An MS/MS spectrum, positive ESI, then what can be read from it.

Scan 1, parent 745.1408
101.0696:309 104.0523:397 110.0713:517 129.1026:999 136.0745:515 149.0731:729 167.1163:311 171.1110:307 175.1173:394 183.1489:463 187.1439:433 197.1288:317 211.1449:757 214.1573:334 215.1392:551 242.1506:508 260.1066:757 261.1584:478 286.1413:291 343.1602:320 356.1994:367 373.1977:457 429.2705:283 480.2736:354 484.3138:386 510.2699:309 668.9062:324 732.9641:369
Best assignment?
Low-mass fragments fit 101.0696 C4H9N2O+. Observed at 332 s.

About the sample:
Acquired on: maXis
Preparation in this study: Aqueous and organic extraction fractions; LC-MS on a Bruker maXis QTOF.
Study design: Control mouse dataset with aqueous (A) and organic (B) extraction fractions of numbered samples, plus chow, stool, control and QC samples. Runs are triplicate injections of each sample.
Run type: pooled QC
Project: Mouse dataset
Tags: Mouse
